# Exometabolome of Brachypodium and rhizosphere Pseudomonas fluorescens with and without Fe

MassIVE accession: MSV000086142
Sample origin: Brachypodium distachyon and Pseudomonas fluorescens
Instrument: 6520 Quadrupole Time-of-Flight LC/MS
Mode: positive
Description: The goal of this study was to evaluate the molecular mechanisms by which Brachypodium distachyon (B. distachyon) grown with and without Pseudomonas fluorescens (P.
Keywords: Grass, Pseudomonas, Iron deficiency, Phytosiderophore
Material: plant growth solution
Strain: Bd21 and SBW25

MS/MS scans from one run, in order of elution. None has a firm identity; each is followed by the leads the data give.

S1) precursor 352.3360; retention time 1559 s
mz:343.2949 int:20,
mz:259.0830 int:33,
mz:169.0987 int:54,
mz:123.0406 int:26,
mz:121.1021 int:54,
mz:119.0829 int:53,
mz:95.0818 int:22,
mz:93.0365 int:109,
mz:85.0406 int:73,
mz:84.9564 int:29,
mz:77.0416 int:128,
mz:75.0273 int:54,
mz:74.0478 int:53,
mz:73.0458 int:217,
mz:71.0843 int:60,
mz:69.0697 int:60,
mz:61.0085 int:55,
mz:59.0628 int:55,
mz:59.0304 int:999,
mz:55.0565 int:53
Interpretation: Low-mass fragments fit 71.0843 C5H11+, 69.0697 C5H9+. No confident formula. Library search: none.

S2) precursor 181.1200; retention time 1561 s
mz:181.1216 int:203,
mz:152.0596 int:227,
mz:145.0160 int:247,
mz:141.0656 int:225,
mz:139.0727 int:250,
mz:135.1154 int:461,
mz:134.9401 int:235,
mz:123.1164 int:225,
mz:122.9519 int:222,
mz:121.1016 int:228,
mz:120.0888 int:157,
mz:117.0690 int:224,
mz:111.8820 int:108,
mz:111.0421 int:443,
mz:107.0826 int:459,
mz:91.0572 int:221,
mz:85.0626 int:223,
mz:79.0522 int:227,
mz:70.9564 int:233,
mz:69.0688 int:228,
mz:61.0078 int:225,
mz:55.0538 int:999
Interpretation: Mass differences fit C3H6 to 139.0727, CH2O2 to 135.1154. Tentative composition C11H17O2+.

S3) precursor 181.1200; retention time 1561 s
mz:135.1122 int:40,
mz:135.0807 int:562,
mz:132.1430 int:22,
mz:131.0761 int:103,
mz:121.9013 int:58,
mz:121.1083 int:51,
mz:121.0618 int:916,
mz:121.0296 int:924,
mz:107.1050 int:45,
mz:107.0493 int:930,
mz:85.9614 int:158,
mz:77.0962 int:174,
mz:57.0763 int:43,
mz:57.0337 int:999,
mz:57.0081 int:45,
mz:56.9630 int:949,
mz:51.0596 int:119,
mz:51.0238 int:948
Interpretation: Tentative composition C11H17O2+. This scan alone may not settle the call.

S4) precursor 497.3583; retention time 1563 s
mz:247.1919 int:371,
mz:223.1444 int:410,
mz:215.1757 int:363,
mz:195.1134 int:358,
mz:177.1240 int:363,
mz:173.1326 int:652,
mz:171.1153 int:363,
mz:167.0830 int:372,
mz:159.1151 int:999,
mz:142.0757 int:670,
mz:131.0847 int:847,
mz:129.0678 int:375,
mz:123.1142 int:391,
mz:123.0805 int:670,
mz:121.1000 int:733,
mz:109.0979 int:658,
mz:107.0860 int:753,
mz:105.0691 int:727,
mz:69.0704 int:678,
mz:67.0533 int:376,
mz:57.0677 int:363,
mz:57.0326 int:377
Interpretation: Tentative composition C32H49O4+. This scan alone may not settle the call.

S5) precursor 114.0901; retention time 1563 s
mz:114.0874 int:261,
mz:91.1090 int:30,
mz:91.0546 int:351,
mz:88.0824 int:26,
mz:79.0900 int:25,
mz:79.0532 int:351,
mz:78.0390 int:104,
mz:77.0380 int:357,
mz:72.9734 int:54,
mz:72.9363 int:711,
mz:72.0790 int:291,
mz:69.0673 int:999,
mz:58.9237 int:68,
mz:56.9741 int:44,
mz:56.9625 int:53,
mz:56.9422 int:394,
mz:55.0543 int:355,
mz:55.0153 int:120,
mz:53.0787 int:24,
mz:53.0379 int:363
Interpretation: Mass differences fit H2O + NH3 to 79.0532, C2H2O to 72.0790. Peaks explained: 79.0532 C6H7+, 55.0543 C4H7+, 53.0379 C4H5+. Ion formula C6H12NO+; adduct and structure open. Some main peaks are unassigned, so the spectrum may be mixed.

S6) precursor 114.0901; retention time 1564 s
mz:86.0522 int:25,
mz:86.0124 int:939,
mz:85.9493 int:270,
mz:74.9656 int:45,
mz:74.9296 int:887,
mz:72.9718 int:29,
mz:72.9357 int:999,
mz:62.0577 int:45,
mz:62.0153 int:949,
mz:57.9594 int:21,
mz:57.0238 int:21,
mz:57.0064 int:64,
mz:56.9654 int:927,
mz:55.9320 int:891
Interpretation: Ion formula C6H12NO+; adduct and structure open. This scan alone may not settle the call. Some main peaks are unassigned, so the spectrum may be mixed.

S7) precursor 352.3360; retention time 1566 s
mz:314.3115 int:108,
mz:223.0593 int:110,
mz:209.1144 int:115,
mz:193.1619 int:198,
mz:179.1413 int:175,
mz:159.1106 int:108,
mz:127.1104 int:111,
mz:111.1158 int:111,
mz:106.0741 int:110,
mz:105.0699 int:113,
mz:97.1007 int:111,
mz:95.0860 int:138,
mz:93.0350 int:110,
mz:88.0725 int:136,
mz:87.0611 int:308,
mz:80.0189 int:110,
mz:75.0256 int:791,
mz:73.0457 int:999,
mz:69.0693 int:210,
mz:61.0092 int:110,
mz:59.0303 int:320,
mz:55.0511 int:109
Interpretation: Low-mass fragments fit 111.1158 C8H15+, 105.0699 C8H9+, 97.1007 C7H13+, 69.0693 C5H9+. No confident formula. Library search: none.

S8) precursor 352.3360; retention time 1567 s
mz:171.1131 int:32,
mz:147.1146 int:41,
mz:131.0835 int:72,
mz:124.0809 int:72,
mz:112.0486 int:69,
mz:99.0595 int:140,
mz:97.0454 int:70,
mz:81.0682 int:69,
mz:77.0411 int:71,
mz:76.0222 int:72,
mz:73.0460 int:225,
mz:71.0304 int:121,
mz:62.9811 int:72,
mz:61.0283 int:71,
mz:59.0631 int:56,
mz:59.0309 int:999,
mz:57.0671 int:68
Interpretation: Low-mass fragments fit 112.0486 C4H6N3O+, 61.0283 C2H5O2+. No confident formula. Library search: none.

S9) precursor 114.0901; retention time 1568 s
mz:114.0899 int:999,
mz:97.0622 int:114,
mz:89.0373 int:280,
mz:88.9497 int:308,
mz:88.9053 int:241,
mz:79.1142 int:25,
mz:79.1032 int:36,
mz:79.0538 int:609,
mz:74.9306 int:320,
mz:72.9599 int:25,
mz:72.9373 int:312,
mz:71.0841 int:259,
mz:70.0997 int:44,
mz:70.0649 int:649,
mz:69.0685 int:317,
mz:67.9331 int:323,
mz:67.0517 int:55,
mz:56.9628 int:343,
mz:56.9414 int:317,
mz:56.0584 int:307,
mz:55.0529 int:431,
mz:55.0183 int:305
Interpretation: Mass differences fit H2O + NH3 to 79.0538, HNCO to 71.0841, CH3NO to 69.0685. Assigned ions: 79.0538 C6H7+, 71.0841 C5H11+, 70.0649 C4H8N+, 69.0685 C5H9+, 55.0529 C4H7+, 55.0183 C3H3O+. Ion formula C6H12NO+; adduct and structure open.

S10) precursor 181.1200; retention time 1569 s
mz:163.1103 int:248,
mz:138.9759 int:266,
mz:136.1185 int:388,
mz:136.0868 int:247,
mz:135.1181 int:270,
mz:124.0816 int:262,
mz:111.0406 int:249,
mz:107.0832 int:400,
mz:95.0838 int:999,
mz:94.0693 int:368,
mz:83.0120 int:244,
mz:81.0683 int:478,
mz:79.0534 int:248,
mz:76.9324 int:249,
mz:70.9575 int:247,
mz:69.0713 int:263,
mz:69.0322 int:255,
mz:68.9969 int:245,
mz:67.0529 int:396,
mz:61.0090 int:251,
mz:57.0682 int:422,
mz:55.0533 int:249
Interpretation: Mass differences fit H2O to 163.1103. Ion formula C11H17O2+; adduct and structure open. Some main peaks are unassigned, so the spectrum may be mixed.

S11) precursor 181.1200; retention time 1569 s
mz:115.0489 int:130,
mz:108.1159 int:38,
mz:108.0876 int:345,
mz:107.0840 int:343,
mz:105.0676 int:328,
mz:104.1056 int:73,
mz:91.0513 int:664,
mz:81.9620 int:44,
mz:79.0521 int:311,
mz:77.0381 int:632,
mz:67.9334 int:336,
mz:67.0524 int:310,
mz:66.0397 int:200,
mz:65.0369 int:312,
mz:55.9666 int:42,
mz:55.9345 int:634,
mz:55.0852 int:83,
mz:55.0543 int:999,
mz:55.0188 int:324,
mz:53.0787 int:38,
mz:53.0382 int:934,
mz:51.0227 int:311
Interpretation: Assigned ions: 107.0840 C8H11+, 77.0381 C6H5+, 55.0543 C4H7+, 53.0382 C4H5+. C11H17O2+; most likely C11H16O2 as [M+H]+. No structure assigned. Some main peaks are unassigned, so the spectrum may be mixed.

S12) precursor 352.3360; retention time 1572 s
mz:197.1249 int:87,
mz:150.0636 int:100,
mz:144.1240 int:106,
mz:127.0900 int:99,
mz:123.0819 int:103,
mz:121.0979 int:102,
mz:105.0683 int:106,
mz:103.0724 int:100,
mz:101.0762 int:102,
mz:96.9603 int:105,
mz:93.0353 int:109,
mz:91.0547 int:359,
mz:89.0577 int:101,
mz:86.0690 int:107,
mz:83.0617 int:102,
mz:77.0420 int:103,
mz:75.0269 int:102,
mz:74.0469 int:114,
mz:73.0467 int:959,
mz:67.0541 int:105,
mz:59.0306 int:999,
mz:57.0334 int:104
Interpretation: Low-mass fragments fit 105.0683 C8H9+, 67.0541 C5H7+, 57.0334 C3H5O+. No confident formula. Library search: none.

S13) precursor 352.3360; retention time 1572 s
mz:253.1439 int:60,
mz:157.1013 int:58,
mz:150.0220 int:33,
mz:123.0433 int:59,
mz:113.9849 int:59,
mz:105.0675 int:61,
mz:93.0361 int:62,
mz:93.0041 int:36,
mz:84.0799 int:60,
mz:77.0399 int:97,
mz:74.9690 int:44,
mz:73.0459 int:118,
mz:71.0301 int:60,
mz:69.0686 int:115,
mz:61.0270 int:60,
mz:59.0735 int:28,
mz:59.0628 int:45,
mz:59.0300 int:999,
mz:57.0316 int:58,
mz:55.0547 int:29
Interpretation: Low-mass fragments fit 123.0433 C7H7O2+, 84.0799 C5H10N+, 69.0686 C5H9+, 61.0270 C2H5O2+. No confident formula. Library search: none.

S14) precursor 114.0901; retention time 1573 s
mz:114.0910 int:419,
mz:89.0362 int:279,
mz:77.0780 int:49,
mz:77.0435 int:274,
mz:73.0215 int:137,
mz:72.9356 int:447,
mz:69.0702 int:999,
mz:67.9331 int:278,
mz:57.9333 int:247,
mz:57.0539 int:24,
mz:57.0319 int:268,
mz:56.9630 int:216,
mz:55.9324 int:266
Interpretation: Tentative composition C6H12NO+. Some main peaks are unassigned, so the spectrum may be mixed.

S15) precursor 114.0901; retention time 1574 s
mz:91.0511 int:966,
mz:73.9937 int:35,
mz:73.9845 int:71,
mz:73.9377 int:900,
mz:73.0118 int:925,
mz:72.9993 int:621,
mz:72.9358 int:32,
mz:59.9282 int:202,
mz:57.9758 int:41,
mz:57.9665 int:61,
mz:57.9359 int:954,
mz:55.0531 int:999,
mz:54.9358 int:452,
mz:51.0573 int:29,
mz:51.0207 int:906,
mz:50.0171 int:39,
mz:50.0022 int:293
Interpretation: Tentative composition C6H12NO+. Some main peaks are unassigned, so the spectrum may be mixed.

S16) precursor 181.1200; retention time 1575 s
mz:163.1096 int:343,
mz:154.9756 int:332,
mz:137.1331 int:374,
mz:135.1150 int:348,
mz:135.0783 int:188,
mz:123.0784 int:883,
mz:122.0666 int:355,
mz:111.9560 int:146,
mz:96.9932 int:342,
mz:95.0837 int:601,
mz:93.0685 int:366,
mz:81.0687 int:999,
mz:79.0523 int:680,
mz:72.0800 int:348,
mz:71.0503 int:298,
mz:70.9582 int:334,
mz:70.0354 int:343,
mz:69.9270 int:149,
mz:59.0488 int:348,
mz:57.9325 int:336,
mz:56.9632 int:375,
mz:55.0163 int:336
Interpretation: Mass differences fit H2O to 163.1096, CH2O2 to 135.1150, C2H6O to 135.0783. C11H17O2+; most likely C11H16O2 as [M+H]+. No structure assigned.

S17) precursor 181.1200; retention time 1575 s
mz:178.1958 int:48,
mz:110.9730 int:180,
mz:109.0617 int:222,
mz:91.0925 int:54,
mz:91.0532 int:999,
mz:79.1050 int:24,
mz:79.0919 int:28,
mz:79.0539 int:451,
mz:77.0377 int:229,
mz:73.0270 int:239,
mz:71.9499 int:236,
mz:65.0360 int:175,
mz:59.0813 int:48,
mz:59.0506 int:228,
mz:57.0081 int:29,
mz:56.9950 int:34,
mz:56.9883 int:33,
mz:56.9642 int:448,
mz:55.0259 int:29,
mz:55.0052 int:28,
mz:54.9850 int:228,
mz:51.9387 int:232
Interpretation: Peaks explained: 91.0532 C7H7+, 79.0539 C6H7+. Tentative composition C11H17O2+.

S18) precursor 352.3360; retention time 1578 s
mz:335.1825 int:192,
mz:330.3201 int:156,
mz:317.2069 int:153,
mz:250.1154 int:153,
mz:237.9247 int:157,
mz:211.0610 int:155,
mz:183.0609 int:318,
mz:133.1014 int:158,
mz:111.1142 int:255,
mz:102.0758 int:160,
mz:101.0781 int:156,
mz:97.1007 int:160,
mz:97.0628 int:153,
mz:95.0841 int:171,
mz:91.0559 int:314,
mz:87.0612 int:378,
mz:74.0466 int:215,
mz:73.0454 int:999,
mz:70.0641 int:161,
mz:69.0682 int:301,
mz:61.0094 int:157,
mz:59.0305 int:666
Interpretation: Low-mass fragments fit 97.1007 C7H13+, 95.0841 C7H11+, 70.0641 C4H8N+. Often a marker: 70.0641 (proline immonium); isomers are possible. No confident formula. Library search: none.

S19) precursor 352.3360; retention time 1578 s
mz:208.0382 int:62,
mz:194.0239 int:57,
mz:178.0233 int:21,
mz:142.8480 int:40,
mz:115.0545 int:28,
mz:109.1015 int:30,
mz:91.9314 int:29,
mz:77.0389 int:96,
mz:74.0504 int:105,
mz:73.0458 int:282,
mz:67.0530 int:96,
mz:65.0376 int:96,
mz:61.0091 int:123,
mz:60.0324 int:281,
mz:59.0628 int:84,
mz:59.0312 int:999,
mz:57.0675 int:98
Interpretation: Low-mass fragments fit 77.0389 C6H5+, 67.0530 C5H7+, 65.0376 C5H5+. No confident formula. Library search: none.

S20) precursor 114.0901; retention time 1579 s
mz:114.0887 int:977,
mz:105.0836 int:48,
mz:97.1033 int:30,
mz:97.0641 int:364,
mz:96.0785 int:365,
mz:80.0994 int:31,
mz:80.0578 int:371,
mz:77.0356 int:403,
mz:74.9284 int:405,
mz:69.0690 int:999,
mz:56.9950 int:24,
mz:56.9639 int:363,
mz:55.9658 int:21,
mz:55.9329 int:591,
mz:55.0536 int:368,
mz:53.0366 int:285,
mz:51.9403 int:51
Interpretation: Mass differences fit NH3 to 97.0641, H2O to 96.0785, CH3NO to 69.0690. Low-mass fragments fit 69.0690 C5H9+, 55.0536 C4H7+. No confident formula. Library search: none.

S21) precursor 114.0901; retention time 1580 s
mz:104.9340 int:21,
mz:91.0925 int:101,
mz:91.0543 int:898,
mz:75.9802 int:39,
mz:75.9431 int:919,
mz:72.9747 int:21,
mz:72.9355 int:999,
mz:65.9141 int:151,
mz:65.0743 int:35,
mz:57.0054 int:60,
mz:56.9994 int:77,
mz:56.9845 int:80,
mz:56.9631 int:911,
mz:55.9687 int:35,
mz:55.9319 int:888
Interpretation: Tentative composition C6H12NO+. This scan alone may not settle the call. Some main peaks are unassigned, so the spectrum may be mixed.

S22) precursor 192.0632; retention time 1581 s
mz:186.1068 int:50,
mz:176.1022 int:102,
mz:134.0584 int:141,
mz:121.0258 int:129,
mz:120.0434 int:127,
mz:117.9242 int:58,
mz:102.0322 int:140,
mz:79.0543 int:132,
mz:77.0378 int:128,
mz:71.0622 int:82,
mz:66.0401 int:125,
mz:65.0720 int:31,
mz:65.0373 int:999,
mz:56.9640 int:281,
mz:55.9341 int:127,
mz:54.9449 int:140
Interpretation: Tentative composition C10H10NO3+. This scan alone may not settle the call. Confidence 0.75.
